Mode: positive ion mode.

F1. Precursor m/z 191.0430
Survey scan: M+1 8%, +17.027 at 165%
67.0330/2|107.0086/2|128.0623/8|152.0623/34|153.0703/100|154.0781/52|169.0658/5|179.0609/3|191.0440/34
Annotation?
The ion is C12H10Cl+. What was isolated is the M+2 isotope of that ion. Observed at 2.1 min. Collision energy 53.

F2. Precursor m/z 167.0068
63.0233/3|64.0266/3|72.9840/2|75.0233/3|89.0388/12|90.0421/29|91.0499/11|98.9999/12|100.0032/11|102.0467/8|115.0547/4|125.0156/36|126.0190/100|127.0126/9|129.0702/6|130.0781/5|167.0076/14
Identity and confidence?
No confident match or formula. The spectrum may be mixed. Observed at 2.2 min. Collision energy 53.

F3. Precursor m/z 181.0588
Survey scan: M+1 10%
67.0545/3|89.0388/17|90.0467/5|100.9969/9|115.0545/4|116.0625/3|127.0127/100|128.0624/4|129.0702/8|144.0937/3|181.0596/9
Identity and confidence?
The ion is C11H12Cl+. What was isolated is the M+2 isotope of that ion. Observed at 2.2 min. Collision energy 53.

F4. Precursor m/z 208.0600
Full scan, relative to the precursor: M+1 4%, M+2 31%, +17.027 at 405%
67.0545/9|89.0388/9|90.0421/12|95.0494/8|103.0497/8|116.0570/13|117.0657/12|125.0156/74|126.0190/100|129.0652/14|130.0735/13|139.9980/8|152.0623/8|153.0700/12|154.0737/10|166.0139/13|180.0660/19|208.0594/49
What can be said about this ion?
The ion is C12H12ClO+. What was isolated is the M+1 isotope of that ion. Observed at 2.2 min. Collision energy 53.

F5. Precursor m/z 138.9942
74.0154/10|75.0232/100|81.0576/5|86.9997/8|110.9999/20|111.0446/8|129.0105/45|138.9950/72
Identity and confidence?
Tentative composition C7H4ClO+. Observed at 2.1 min. Collision energy 53.
Fragment ions: m/z 110.9999 C6H4Cl+; m/z 138.9950 C7H4ClO+ (precursor)

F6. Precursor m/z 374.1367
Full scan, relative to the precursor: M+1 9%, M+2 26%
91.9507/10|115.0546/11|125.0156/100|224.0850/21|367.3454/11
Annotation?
No confident match or formula. Observed at 2.1 min. Collision energy 53.

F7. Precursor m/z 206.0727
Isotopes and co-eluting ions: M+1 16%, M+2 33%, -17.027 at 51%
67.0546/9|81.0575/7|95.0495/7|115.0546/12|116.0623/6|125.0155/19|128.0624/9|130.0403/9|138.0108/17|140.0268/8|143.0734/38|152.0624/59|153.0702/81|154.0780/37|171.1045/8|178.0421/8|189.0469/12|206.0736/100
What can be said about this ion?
The ion is C12H13ClN+. Likely class: Benzene and substituted derivatives. This ion alone may not settle the call. Observed at 2.2 min. Collision energy 53.
Fragment ions: m/z 67.0546 C5H7+; m/z 115.0546 C9H7+; m/z 125.0155 C7H6Cl+; m/z 128.0624 C10H8+•; m/z 138.0108 C7H5ClN+; m/z 140.0268 C7H7ClN+; m/z 143.0734 C10H9N+•; m/z 154.0780 C12H10+•; m/z 178.0421 C10H9ClN+; m/z 189.0469 C12H10Cl+; m/z 206.0736 C12H13ClN+ (precursor)

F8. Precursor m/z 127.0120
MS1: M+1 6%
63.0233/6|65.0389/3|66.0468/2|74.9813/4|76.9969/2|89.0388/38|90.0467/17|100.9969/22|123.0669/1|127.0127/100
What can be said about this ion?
The ion is C7H6Cl+. What was isolated is the M+2 isotope of that ion. Observed at 2.2 min. Collision energy 53.

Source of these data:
Sample origin: Rattus norvegicus
MS platform: Thermo Q Exactive Orbitrap
Study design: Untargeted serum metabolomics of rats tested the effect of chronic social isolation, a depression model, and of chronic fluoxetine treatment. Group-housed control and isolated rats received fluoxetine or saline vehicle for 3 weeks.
Run details: material: serum; health: control (group housed); time: 3 weeks treatment; treatment: vehicle (saline); chromatography: HILIC; SeQuant ZIC-HILIC (150 x 2.1mm,5um)
Title: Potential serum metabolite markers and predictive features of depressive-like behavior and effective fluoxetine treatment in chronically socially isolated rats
